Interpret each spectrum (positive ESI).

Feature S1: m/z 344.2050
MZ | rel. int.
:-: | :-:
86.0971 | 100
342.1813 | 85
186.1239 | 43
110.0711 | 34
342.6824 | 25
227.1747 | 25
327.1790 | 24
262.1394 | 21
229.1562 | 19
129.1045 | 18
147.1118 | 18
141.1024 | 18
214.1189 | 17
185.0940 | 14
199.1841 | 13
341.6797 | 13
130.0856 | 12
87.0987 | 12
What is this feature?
Neutral losses: NH3 to 327.1790. By mass alone: 141.1024 C7H13N2O+, 110.0711 C5H8N3+. Possible markers: 110.0711 (histidine immonium). tR 1.6 min.

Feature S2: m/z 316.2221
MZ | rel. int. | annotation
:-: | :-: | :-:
86.0962 | 100 | C5H12N+
227.1745 | 73 | C12H23N2O2+
316.2221 | 58 | C15H30N3O4+ (precursor)
199.1813 | 55 | C11H23N2O+
199.1436 | 49 | C10H19N2O2+
277.1286 | 34 | 
203.1383 | 27 | C9H19N2O3+
173.1299 | 17 | 
171.1506 | 16 | 
201.1205 | 16 | 
259.1209 | 16 | 
217.1528 | 14 | 
228.1770 | 13 | 
129.1036 | 13 | 
116.0705 | 13 | C5H10NO2+
84.0812 | 11 | C5H10N+
302.1230 | 10 | 
275.1638 | 10 | 
Best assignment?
Likely formula C15H29N3O4 ([M+H]+, ion C15H30N3O4+). A better scan would help confirm this. tR 1.6 min.

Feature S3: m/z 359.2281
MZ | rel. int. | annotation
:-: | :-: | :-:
86.0967 | 100 | C5H12N+
359.2268 | 67 | C16H31N4O5+ (precursor)
129.1031 | 37 | C6H13N2O+
187.1057 | 34 | 
215.1400 | 34 | 
357.2171 | 33 | 
118.0847 | 33 | 
342.2015 | 30 | C16H28N3O5+
227.1765 | 30 | 
229.1533 | 29 | 
132.1001 | 28 | 
341.2168 | 27 | C16H29N4O4+
147.1108 | 26 | 
243.1306 | 26 | 
200.1401 | 23 | C9H18N3O2+
199.1810 | 22 | C11H23N2O+
175.1141 | 21 | 
116.0690 | 21 | 
Which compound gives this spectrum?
Tentative composition C16H31N4O5+. tR 1.7 min.

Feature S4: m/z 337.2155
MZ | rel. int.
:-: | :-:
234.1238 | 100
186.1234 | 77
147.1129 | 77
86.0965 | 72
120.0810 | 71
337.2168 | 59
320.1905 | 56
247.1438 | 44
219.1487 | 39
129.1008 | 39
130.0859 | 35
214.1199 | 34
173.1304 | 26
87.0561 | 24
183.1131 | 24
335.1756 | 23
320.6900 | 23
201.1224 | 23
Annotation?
By mass alone: 147.1129 C6H15N2O2+, 120.0810 C8H10N+, 86.0965 C5H12N+. Possible markers: 120.0810 (phenylalanine immonium), 86.0965 (leucine or isoleucine immonium). tR 1.7 min.

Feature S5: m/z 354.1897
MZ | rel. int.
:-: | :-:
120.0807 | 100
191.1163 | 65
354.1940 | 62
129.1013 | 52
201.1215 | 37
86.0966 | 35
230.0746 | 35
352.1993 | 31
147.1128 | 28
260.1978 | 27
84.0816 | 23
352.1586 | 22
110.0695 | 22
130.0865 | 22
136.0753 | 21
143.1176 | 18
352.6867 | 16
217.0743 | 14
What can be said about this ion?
By mass alone: 147.1128 C6H15N2O2+, 143.1176 C7H15N2O+, 130.0865 C6H12NO2+, 120.0807 C8H10N+, 86.0966 C5H12N+. Possible markers: 120.0807 (phenylalanine immonium), 86.0966 (leucine or isoleucine immonium). tR 1.8 min.

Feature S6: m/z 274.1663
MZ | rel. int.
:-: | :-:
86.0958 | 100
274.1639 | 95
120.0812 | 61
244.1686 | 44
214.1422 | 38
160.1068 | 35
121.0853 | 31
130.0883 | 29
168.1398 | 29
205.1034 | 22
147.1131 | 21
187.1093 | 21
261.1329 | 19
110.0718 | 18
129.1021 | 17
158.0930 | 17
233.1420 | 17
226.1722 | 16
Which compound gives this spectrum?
By mass alone: 129.1021 C6H13N2O+, 121.0853 C5H13O3+, 86.0958 C5H12N+. Possible markers: 86.0958 (leucine or isoleucine immonium). tR 1.8 min.

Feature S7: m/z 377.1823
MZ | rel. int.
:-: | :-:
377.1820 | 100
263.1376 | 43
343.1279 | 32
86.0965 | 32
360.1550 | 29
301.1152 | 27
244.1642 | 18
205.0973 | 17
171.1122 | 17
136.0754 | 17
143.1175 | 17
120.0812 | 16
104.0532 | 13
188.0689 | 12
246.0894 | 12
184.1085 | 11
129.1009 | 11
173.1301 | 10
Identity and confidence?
Neutral losses: NH3 to 360.1550. By mass alone: 143.1175 C7H15N2O+, 136.0754 C8H10NO+, 120.0812 C8H10N+, 86.0965 C5H12N+. Possible markers: 136.0754 (tyrosine immonium), 120.0812 (phenylalanine immonium), 86.0965 (leucine or isoleucine immonium). tR 1.8 min.

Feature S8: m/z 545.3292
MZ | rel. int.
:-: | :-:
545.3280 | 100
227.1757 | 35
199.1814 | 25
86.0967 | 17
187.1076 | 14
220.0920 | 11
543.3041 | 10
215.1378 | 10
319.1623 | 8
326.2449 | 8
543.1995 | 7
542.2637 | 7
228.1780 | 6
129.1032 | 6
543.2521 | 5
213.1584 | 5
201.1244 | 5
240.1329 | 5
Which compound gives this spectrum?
By mass alone: 86.0967 C5H12N+. Possible markers: 86.0967 (leucine or isoleucine immonium). tR 1.9 min.

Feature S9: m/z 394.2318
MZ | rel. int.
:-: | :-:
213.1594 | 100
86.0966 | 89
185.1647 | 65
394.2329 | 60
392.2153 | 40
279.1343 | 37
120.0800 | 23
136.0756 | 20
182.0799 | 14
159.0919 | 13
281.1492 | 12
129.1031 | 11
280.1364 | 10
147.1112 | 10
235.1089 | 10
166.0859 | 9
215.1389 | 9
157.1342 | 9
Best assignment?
By mass alone: 159.0919 C10H11N2+, 136.0756 C8H10NO+, 120.0800 C8H10N+, 86.0966 C5H12N+. Possible markers: 136.0756 (tyrosine immonium), 120.0800 (phenylalanine immonium), 86.0966 (leucine or isoleucine immonium). tR 1.9 min.

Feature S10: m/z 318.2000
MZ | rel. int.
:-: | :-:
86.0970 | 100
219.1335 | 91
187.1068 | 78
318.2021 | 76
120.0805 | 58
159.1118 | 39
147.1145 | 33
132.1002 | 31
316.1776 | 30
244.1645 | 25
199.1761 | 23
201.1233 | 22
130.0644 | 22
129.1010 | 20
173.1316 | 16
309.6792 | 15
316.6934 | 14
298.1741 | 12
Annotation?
By mass alone: 130.0644 C9H8N+, 120.0805 C8H10N+, 86.0970 C5H12N+. Possible markers: 130.0644 (indole methylene), 120.0805 (phenylalanine immonium), 86.0970 (leucine or isoleucine immonium). tR 1.9 min.

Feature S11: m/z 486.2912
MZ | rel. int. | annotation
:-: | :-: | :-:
215.1394 | 100 | C10H19N2O3+
486.2903 | 80 | C22H40N5O7+ (precursor)
302.1714 | 32 | C13H24N3O5+
86.0960 | 29 | C5H12N+
187.1085 | 17 | C8H15N2O3+
484.2442 | 14 | 
468.2802 | 11 | C22H38N5O6+
216.1402 | 10 | 
185.0945 | 10 | 
258.1472 | 10 | 
136.0763 | 10 | C8H10NO+
120.0799 | 9 | C8H10N+
171.1140 | 9 | 
197.1290 | 8 | C10H17N2O2+
228.1313 | 8 | 
303.1752 | 8 | 
143.1191 | 8 | 
157.1351 | 8 | 
Best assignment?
Likely formula C22H39N5O7 ([M+H]+, ion C22H40N5O7+). Class: Polypeptides. tR 1.9 min.

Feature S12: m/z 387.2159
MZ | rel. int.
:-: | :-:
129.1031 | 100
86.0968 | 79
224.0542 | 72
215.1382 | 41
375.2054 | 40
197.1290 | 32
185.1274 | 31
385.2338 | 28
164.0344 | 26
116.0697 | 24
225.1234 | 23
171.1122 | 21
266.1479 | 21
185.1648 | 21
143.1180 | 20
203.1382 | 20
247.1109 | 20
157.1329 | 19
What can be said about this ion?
By mass alone: 143.1180 C7H15N2O+, 86.0968 C5H12N+. Possible markers: 86.0968 (leucine or isoleucine immonium). tR 2.0 min.

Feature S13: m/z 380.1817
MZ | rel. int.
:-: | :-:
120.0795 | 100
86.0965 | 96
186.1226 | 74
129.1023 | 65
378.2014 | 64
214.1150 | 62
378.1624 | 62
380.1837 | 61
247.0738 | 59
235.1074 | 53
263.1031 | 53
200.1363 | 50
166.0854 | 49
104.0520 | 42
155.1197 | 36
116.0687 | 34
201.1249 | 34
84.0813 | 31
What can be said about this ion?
By mass alone: 129.1023 C6H13N2O+, 86.0965 C5H12N+, 84.0813 C5H10N+. Possible markers: 86.0965 (leucine or isoleucine immonium), 84.0813 (lysine or pipecolate immonium). tR 2.0 min.

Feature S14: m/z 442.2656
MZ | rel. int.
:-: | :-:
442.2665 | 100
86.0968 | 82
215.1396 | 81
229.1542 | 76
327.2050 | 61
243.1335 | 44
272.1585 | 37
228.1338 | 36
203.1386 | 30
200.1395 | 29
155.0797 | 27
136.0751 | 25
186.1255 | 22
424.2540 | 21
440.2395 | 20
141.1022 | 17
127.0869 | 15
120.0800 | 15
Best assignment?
Neutral losses: H2O to 424.2540. By mass alone: 141.1022 C7H13N2O+, 127.0869 C6H11N2O+, 120.0800 C8H10N+, 86.0968 C5H12N+. Possible markers: 120.0800 (phenylalanine immonium), 86.0968 (leucine or isoleucine immonium). Formula candidates: C20H36N5O6+ (score 0.42, explains 84%). tR 2.0 min.

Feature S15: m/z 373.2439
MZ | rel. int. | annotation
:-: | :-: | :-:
86.0969 | 100 | C5H12N+
132.1007 | 82 | 
373.2444 | 80 | C17H33N4O5+ (precursor)
197.1283 | 56 | C10H17N2O2+
215.1378 | 53 | 
243.1351 | 38 | 
242.1489 | 35 | C11H20N3O3+
120.0803 | 34 | C8H10N+
355.2318 | 32 | 
214.1545 | 28 | C10H20N3O2+
196.1461 | 26 | 
356.2192 | 24 | C17H30N3O5+
136.0778 | 19 | 
225.1196 | 17 | C6H17N4O5+
129.0662 | 15 | C5H9N2O2+
84.0816 | 15 | C5H10N+
129.1021 | 15 | C6H13N2O+
147.1114 | 15 | 
Which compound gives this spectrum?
Tentatively Gln-Leu-Ile, CCC(C)C(NC(=O)C(CC(C)C)NC(=O)C(N)CCC(N)=O)C(=O)O or a related isomer (C17H32N4O5, [M+H]+). tR 2.1 min.
Ranked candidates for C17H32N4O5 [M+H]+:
- 0.06 Gln-Leu-Leu, CC(C)CC(NC(=O)C(CC(C)C)NC(=O)C(N)CCC(N)=O)C(=O)O
- 0.04 Gln-Ile-Leu, CCC(C)C(NC(=O)C(N)CCC(N)=O)C(=O)NC(CC(C)C)C(=O)O
- 0.03 Gln-Leu-Ile, CCC(C)C(NC(=O)C(CC(C)C)NC(=O)C(N)CCC(N)=O)C(=O)O
- 0.87 none of these

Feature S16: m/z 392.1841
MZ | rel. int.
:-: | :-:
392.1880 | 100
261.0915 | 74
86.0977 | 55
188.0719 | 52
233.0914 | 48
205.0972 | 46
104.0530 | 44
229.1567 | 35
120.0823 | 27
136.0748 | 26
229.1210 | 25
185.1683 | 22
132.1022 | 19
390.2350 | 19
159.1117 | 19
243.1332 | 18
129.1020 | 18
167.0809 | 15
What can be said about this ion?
By mass alone: 132.1022 C6H14NO2+, 129.1020 C6H13N2O+. tR 2.1 min.

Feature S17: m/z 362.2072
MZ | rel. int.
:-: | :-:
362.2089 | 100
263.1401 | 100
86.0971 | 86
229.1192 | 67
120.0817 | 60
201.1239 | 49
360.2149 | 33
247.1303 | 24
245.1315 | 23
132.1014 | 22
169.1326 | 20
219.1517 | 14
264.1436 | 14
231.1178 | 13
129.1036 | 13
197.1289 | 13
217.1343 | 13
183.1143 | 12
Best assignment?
Tentative composition C19H28N3O4+. The call may need more than this one scan. tR 2.1 min.

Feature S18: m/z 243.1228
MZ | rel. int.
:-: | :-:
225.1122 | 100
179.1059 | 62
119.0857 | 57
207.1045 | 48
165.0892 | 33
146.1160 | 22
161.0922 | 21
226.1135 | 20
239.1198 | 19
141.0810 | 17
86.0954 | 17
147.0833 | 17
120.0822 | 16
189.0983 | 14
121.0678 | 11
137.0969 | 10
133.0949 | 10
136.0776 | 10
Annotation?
Neutral losses: H2O to 225.1122, CH2O2 + H2O to 179.1059. By mass alone: 119.0857 C9H11+. tR 2.2 min.

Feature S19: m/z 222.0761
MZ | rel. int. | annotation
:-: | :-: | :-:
162.0552 | 100 | C9H8NO2+
222.0779 | 32 | C11H12NO4+ (precursor)
190.0520 | 22 | 
163.0607 | 15 | 
148.0333 | 5 | 
144.0468 | 5 | 
Best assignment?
Tentative composition C11H12NO4+. A better scan would help confirm this. tR 2.2 min.

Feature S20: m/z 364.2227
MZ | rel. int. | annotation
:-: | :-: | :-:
199.1443 | 100 | C10H19N2O2+
203.1229 | 77 | 
362.2090 | 57 | 
120.0810 | 54 | C8H10N+
231.1155 | 51 | 
364.2255 | 46 | C19H30N3O4+ (precursor)
171.1489 | 46 | C9H19N2O+
86.0967 | 35 | C5H12N+
207.1128 | 26 | C11H15N2O2+
158.0993 | 24 | 
253.1171 | 17 | C12H17N2O4+
235.1043 | 16 | 
166.0824 | 15 | C4H12N3O4+
162.0930 | 15 | 
201.1254 | 14 | C12H15N3+•
204.1232 | 14 | C9H18NO4+
159.0946 | 14 | 
104.0527 | 13 | 
What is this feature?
Likely formula C19H29N3O4 ([M+H]+, ion C19H30N3O4+). tR 2.2 min.

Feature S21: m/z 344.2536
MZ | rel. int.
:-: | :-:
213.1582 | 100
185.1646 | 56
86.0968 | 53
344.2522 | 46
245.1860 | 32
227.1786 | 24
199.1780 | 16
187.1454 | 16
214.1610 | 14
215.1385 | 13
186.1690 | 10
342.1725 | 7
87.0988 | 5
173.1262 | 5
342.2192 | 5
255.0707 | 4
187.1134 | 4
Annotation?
Ion formula C17H34N3O4+; adduct and structure open. A better scan would help confirm this. tR 2.4 min.

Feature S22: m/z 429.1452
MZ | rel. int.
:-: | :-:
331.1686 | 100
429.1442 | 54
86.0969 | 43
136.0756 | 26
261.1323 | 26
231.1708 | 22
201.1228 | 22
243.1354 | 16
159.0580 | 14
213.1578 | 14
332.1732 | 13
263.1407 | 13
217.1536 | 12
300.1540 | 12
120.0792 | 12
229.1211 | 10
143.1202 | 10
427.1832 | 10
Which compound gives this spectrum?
Neutral losses: H3PO4 to 331.1686. By mass alone: 136.0756 C8H10NO+, 86.0969 C5H12N+. Possible markers: 136.0756 (tyrosine immonium), 86.0969 (leucine or isoleucine immonium). tR 2.4 min.

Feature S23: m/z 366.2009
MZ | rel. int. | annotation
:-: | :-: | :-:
201.1235 | 100 | C9H17N2O3+
173.1286 | 96 | C8H17N2O2+
86.0964 | 36 | C5H12N+
166.0853 | 30 | C9H12NO2+
366.2056 | 25 | C18H28N3O5+ (precursor)
120.0795 | 14 | 
174.1331 | 10 | 
279.1697 | 9 | C15H23N2O3+
128.1080 | 5 | 
364.2078 | 4 | 
Best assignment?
Likely formula C18H27N3O5 ([M+H]+, ion C18H28N3O5+). tR 2.4 min.
Ranked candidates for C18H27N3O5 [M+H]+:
- 0.08 Ser-Leu-Phe, CC(C)CC(NC(=O)C(N)CO)C(=O)NC(Cc1ccccc1)C(=O)O
- 0.05 Ser-Ile-Phe, CCC(C)C(NC(=O)C(N)CO)C(=O)NC(Cc1ccccc1)C(=O)O
- 0.87 none of these

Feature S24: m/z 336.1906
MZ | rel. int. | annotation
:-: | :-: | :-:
143.1177 | 100 | C7H15N2O+
120.0803 | 81 | C8H10N+
166.0852 | 60 | C9H12NO2+
86.0971 | 59 | C5H12N+
205.0985 | 50 | 
171.1139 | 48 | 
177.1013 | 38 | C10H13N2O+
132.1005 | 24 | 
334.2184 | 16 | 
317.2166 | 14 | 
121.1015 | 12 | C9H13+
310.1678 | 11 | 
121.0836 | 11 | 
167.0932 | 11 | C9H13NO2+•
132.0664 | 10 | C5H10NO3+
205.1324 | 9 | 
293.1532 | 9 | 
141.0581 | 9 | 
What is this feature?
Likely formula C17H25N3O4 ([M+H]+, ion C17H26N3O4+). A better scan would help confirm this. tR 2.5 min.
Ranked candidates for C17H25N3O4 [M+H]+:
- 0.14 Gly-Leu-Phe, CC(C)CC(NC(=O)CN)C(=O)NC(Cc1ccccc1)C(=O)O
- 0.11 Leu-Gly-Phe, CC(C)CC(N)C(=O)NCC(=O)NC(Cc1ccccc1)C(=O)O
- 0.05 Phe-Gly-Leu, CC(C)CC(NC(=O)CNC(=O)C(N)Cc1ccccc1)C(=O)O
- 0.03 Ile-Gly-Phe, CCC(C)C(N)C(=O)NCC(=O)NC(Cc1ccccc1)C(=O)O
- 0.03 Gly-Ile-Phe, CCC(C)C(NC(=O)CN)C(=O)NC(Cc1ccccc1)C(=O)O
- 0.64 none of these

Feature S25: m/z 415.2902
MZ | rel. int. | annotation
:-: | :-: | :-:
86.0965 | 100 | C5H12N+
415.2917 | 87 | C20H39N4O5+ (precursor)
284.1960 | 65 | C14H26N3O3+
157.1354 | 51 | 
185.1278 | 46 | C9H17N2O2+
245.1868 | 45 | C12H25N2O3+
171.1118 | 31 | C8H15N2O2+
231.1723 | 25 | 
143.1169 | 22 | C7H15N2O+
132.1015 | 20 | C6H14NO2+
189.1242 | 17 | C8H17N2O3+
129.1027 | 15 | C6H13N2O+
120.0794 | 13 | 
159.0943 | 13 | 
413.2428 | 13 | 
229.1552 | 12 | C11H21N2O3+
158.1375 | 11 | 
213.1623 | 10 | 
Annotation?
Likely formula C20H38N4O5 ([M+H]+, ion C20H39N4O5+). Class: Polypeptides. A better scan would help confirm this. tR 2.5 min.

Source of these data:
Sample origin: Mus musculus
Acquired on: Bruker impact HD (Q-TOF)
Preparation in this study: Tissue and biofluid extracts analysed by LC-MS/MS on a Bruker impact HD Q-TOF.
Time: embryonic day 17.5
Treatment: saline (vehicle control)
Title: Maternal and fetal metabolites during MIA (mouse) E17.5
Tags: Microbiome, pregnancy, fetomaternal
Repository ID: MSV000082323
